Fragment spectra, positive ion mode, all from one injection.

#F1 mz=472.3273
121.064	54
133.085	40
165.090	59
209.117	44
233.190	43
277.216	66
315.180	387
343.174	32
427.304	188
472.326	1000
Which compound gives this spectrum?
C25H46NO7+; most likely C25H42O7 as [M+NH4]+. No structure assigned. Class: Benzene and substituted derivatives. Confidence 0.90. Observed at 1.4 min.
Possible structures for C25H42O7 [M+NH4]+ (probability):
- 19% CC(C)(C)CC(C)(C)c1ccc(OCCOCCOCCOCCOCCOC=O)cc1 (in silico)
- 3% CCCCCCCCOCCOCCOCCOCCOCCOc1ccc(C=O)cc1
- 78% none of these
Fragment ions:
- m/z 165.090 C10H13O2+
- m/z 209.117 C12H17O3+
- m/z 233.190 C16H25O+
- m/z 277.216 C18H29O2+ (C7H17NO5 lost)
- m/z 315.180 C16H27O6+ (C9H19NO lost)
- m/z 343.174 C17H27O7+ (C8H19N lost)
- m/z 427.304 C24H43O6+ (CH3NO lost)
- m/z 472.326 precursor

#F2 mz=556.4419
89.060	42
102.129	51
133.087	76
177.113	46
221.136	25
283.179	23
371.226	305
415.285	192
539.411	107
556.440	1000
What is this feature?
By mass alone: 133.087 C6H13O3+, 89.060 C4H9O2+. Often a marker: 133.087 (polyethylene glycol unit); isomers are possible. No formula scored well. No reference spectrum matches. Observed at 1.4 min.

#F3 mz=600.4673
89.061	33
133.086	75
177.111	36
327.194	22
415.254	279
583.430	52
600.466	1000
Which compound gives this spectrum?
[M+NH4]+ of C30H62O10; a weak lead is Polidocanol, CCCCCCCCCCCCOCCOCCOCCOCCOCCOCCOCCOCCOCCO or something close to it. Class: Organooxygen compounds. Confidence 0.70. Observed at 1.4 min.
Possible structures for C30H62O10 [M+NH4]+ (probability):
- 70% Polidocanol, CCCCCCCCCCCCOCCOCCOCCOCCOCCOCCOCCOCCOCCO
- 30% none of these
Fragment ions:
- m/z 133.086 C6H13O3+
- m/z 177.111 C8H17O4+
- m/z 415.254 C18H39O10+ (C12H27N lost)
- m/z 600.466 precursor

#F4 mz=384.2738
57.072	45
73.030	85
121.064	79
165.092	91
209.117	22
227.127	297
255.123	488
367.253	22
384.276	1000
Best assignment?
Tentative formulas, best first: C21H38NO5+ (57% of fragment height). Assuming C21H38NO5+: assigned ions: 255.123 C13H19O5+, 227.127 C12H19O4+, 209.117 C12H17O3+, 165.092 C10H13O2+, 121.064 C8H9O+. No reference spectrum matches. Observed at 1.4 min.

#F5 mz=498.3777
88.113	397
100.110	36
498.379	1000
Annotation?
Best ion formula, uncertain: C28H52NO6+. Another ion of the same compound would help confirm this. Observed at 1.5 min.

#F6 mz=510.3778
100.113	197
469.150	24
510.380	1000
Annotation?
Best ion formula, uncertain: C30H48N5O2+. This scan alone may not settle the call. Observed at 1.5 min.

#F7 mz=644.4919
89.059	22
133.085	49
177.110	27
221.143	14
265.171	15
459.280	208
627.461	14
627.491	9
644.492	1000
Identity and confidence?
Best ion formula, uncertain: C32H70NO11+. This spectrum alone may not be enough to confirm it. Confidence 0.73. Observed at 1.5 min.
Possible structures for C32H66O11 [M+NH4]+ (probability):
- 36% CCCCCCCCCCCCOCCOCCOCCOCCOCCOCCOCCOCCOCCOCCO
- 64% none of these
Fragment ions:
- m/z 89.059 C4H9O2+
- m/z 133.085 C6H13O3+
- m/z 459.280 C20H43O11+ (C12H27N lost)
- m/z 644.492 precursor

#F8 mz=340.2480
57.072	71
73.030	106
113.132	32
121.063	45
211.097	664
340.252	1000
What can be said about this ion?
Tentative formulas, best first: C19H34NO4+ (48% of fragment height). Assuming C19H34NO4+: peaks explained: 211.097 C11H15O4+, 113.132 C8H17+. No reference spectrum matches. Observed at 1.5 min.

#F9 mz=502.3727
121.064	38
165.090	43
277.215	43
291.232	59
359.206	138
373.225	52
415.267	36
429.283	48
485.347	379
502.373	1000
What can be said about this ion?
C27H52NO7+; most likely C27H48O7 as [M+NH4]+. No structure assigned. Class: Benzene and substituted derivatives. Confidence 0.87. Observed at 1.5 min.
Possible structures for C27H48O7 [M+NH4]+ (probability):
- 13% CCCCCCC(C)(C)c1ccc(OCCOCCOCCOCCOCCOCCO)cc1
- 12% CCCCCCCCCc1ccc(OCCOCCOCCOCCOCCOCCO)cc1
- 75% none of these
Fragment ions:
- m/z 121.064 C8H9O+
- m/z 165.090 C10H13O2+
- m/z 359.206 C18H31O7+ (C9H21N lost)
- m/z 429.283 C23H41O7+ (C4H11N lost)
- m/z 485.347 C27H49O7+ (NH3 lost)
- m/z 502.373 precursor

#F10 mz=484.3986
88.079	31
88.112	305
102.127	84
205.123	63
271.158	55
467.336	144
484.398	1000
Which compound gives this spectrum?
By mass alone: 102.127 C6H16N+, 88.112 C5H14N+. No formula scored well. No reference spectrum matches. Observed at 1.5 min.

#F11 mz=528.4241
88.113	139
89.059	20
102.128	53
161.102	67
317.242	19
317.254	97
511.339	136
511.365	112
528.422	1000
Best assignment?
By mass alone: 102.128 C6H16N+, 89.059 C4H9O2+. No formula scored well. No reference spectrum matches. Observed at 1.5 min.

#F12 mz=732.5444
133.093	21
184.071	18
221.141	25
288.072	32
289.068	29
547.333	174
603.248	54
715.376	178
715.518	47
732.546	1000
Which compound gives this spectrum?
Composition C36H78NO13+; not identified further. This scan alone may not settle the call. Observed at 1.6 min.

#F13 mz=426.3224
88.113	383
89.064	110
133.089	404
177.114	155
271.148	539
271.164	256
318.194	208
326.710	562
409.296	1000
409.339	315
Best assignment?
Neutral losses: NH3 to 409.296. By mass alone: 88.113 C5H14N+. No formula scored well. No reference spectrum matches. Observed at 1.6 min.

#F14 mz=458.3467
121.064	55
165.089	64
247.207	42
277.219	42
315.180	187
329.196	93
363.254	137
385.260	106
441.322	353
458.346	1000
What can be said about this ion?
Tentatively COCCOCCOCCOCCOCCOc1ccc(C(C)(C)CC(C)(C)C)cc1 (C25H44O6, [M+NH4]+). Class: Benzene and substituted derivatives. Confidence 0.55. Observed at 1.6 min.
Possible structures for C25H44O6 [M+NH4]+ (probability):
- 55% COCCOCCOCCOCCOCCOc1ccc(C(C)(C)CC(C)(C)C)cc1
- 4% CCCCCCC(C)(C)c1ccc(OCCOCCOCCOCCOCCO)cc1
- 3% CCC(C)(C)CC(C)(C)c1ccc(OCCOCCOCCOCCOCCO)cc1 (in silico)
- 38% none of these
Fragment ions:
- m/z 121.064 C8H9O+
- m/z 247.207 C17H27O+
- m/z 315.180 C16H27O6+ (C9H21N lost)
- m/z 329.196 C17H29O6+ (C8H19N lost)
- m/z 363.254 C22H35O4+ (C3H13NO2 lost)
- m/z 385.260 C21H37O6+ (C4H11N lost)
- m/z 441.322 C25H45O6+ (NH3 lost)
- m/z 458.346 precursor

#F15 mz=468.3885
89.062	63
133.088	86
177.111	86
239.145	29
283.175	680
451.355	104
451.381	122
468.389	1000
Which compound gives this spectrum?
C24H54NO7+; most likely C24H50O7 as [M+NH4]+. No structure assigned. Class: Organooxygen compounds. This scan alone may not settle the call. Confidence 0.90. Observed at 1.6 min.
Possible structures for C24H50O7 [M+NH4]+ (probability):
- 28% Hexaethylene glycol monododecyl ether, CCCCCCCCCCCCOCCOCCOCCOCCOCCOCCO
- 6% CCCCCCCCCCC(C)OCCOCCOCCOCCOCCOCCO (in silico)
- 66% none of these
Fragment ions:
- m/z 283.175 C12H27O7+ (C12H27N lost)
- m/z 468.389 precursor

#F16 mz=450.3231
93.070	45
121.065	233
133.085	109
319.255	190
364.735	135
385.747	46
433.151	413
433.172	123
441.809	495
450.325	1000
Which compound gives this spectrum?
By mass alone: 121.065 C8H9O+, 93.070 C7H9+. No formula scored well. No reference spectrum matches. Observed at 1.6 min.

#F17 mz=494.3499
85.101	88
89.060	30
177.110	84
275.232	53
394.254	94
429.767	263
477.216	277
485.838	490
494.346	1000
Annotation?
By mass alone: 89.060 C4H9O2+, 85.101 C6H13+. No formula scored well. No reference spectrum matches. Observed at 1.6 min.

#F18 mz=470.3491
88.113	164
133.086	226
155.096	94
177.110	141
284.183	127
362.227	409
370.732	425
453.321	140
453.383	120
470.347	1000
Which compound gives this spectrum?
By mass alone: 133.086 C6H13O3+, 88.113 C5H14N+. Often a marker: 133.086 (polyethylene glycol unit); isomers are possible. No formula scored well. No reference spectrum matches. Observed at 1.7 min.

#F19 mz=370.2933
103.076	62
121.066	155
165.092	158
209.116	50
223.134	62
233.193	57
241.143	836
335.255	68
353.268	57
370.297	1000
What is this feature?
Likely COCCOCCOCCOc1ccc(C(C)(C)CC(C)(C)C)cc1 (C21H36O4, [M+NH4]+). Confidence 0.73. Observed at 1.7 min.
Possible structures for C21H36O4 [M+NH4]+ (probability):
- 73% COCCOCCOCCOc1ccc(C(C)(C)CC(C)(C)C)cc1
- 27% none of these
Fragment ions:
- m/z 103.076 C5H11O2+
- m/z 121.066 C8H9O+
- m/z 241.143 C13H21O4+ (C8H19N lost)
- m/z 353.268 C21H37O4+ (NH3 lost)
- m/z 370.297 precursor

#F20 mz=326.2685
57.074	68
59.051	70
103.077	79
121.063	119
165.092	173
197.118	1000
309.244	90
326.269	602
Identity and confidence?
C19H36NO3+; most likely C19H32O3 as [M+NH4]+. No structure assigned. This scan alone may not settle the call. Confidence 0.82. Observed at 1.7 min.
Possible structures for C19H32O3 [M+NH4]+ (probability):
- 11% 2-[2-[4-(2-methyloctan-2-yl)phenoxy]ethoxy]ethanol, CCCCCCC(C)(C)c1ccc(OCCOCCO)cc1
- 4% 2-[2-[4-(3,6-dimethylheptan-3-yl)phenoxy]ethoxy]ethanol, CCC(C)(CCC(C)C)c1ccc(OCCOCCO)cc1
- 3% 2-[2-(4-nonan-2-ylphenoxy)ethoxy]ethanol, CCCCCCCC(C)c1ccc(OCCOCCO)cc1
- 82% none of these
Fragment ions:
- m/z 197.118 C11H17O3+ (C8H19N lost)
- m/z 309.244 C19H33O3+ (NH3 lost)
- m/z 326.269 precursor

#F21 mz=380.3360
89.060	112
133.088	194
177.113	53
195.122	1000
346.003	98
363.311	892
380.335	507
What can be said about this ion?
Neutral losses: NH3 to 363.311. By mass alone: 89.060 C4H9O2+. No formula scored well. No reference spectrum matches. Observed at 1.7 min.

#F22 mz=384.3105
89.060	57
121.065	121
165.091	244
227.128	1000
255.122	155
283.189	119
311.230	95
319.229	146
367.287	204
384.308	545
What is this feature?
Tentative formulas, best first: C22H42NO4+ (44% of fragment height). Assuming C22H42NO4+: peaks explained: 227.128 C12H19O4+, 165.091 C10H13O2+, 121.065 C8H9O+. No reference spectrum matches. Observed at 1.7 min.

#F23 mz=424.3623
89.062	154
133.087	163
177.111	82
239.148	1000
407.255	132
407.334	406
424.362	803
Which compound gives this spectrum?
[M+NH4]+ of C22H46O6; probably Laureth-5, CCCCCCCCCCCCOCCOCCOCCOCCOCCO or a near isomer. Class: Organooxygen compounds. This scan alone may not settle the call. Confidence 0.72. Observed at 1.7 min.
Possible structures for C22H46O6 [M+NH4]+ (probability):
- 72% Laureth-5, CCCCCCCCCCCCOCCOCCOCCOCCOCCO
- 3% CCCCCCCC(C)CCCOCCOCCOCCOCCOCCO
- 3% CCCCCCCCCC(C)COCCOCCOCCOCCOCCO
- 3% CCCCCCCCC(C)CCOCCOCCOCCOCCOCCO
- 19% none of these
Fragment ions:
- m/z 239.148 C10H23O6+ (C12H27N lost)
- m/z 424.362 precursor

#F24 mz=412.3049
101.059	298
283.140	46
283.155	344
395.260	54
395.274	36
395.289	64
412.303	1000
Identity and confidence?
Tentative formulas, best first: C23H42NO5+ (67% of fragment height). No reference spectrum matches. Observed at 1.9 min.

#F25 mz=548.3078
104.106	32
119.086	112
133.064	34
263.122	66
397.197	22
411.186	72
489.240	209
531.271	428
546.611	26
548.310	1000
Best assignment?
By mass alone: 119.086 C9H11+, 104.106 C5H14NO+. No formula scored well. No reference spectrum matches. Observed at 1.9 min.

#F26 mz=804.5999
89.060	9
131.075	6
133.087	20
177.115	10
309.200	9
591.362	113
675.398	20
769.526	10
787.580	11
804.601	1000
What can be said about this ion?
By mass alone: 133.087 C6H13O3+, 89.060 C4H9O2+. Often a marker: 133.087 (polyethylene glycol unit); isomers are possible. No formula scored well. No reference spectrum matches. Observed at 2.0 min.

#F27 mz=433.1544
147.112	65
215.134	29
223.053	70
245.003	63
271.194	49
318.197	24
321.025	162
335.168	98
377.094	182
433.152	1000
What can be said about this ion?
Neutral losses: C4H8 to 377.094. By mass alone: 147.112 C6H15N2O2+. No formula scored well. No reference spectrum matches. Observed at 2.0 min.

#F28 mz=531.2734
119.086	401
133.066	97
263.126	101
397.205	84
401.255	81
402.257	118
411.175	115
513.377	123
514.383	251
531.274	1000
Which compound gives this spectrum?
Best ion formula, uncertain: C33H39O6+. Another ion of the same compound would help confirm this. Observed at 2.0 min.

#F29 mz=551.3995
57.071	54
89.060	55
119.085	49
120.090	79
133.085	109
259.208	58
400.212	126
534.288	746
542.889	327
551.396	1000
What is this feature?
By mass alone: 89.060 C4H9O2+, 57.071 C4H9+. No formula scored well. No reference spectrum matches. Observed at 2.0 min.

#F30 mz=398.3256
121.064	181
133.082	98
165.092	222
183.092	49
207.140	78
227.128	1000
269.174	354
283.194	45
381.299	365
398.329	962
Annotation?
C23H44NO4+; most likely C23H40O4 as [M+NH4]+. No structure assigned. Class: Benzene and substituted derivatives. Confidence 0.87. Observed at 2.1 min.
Fragment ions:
- m/z 121.064 C8H9O+
- m/z 227.128 C12H19O4+ (C11H25N lost)
- m/z 269.174 C15H25O4+ (C8H19N lost)
- m/z 381.299 C23H41O4+ (NH3 lost)
- m/z 398.329 precursor

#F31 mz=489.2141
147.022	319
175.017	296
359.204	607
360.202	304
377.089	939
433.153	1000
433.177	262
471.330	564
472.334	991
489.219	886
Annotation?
Best ion formula, uncertain: C23H39O7P2+. Another ion of the same compound would help confirm this. Observed at 2.1 min.

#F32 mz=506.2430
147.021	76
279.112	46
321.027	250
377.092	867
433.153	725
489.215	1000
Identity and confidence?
C23H42NO7P2+; most likely C23H38O7P2 as [M+NH4]+. No structure assigned. Confidence 0.81. Observed at 2.1 min.
Possible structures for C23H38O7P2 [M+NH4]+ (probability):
- 18% CC(C)(C)c1cc(C(C)(C)C)c(OP2OCC3(CO2)COP(=O)(O)OC3)c(C(C)(C)C)c1 (in silico)
- 82% none of these
Fragment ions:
- m/z 147.021 C5H8O3P+
- m/z 279.112 C8H25O6P2+
- m/z 377.092 C15H23O7P2+ (C8H19N lost)
- m/z 433.153 C19H31O7P2+ (C4H11N lost)
- m/z 489.215 C23H39O7P2+ (NH3 lost)

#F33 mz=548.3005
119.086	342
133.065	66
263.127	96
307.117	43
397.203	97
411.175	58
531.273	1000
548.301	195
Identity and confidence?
C33H42NO6+; most likely C33H38O6 as [M+NH4]+. No structure assigned. Confidence 0.90. Observed at 2.1 min.
Fragment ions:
- m/z 119.086 C9H11+
- m/z 133.065 C9H9O+
- m/z 263.127 C15H19O4+
- m/z 307.117 C16H19O6+
- m/z 397.203 C24H29O5+ (C9H13NO lost)
- m/z 531.273 C33H39O6+ (NH3 lost)
- m/z 548.301 precursor

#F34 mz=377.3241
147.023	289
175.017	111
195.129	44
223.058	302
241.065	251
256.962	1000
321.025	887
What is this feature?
Best ion formula, uncertain: C21H45O5+. This scan alone may not settle the call. Observed at 2.1 min.

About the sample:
Source: Rattus norvegicus
Treatment: rest (no exercise)
Method: positive mode
Strain: low capacity runner (LCR)
Material: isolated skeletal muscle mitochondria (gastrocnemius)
Study: Metabolomics Workbench ST000671 - GNPS - LCR/HCR rat mitochondrial study
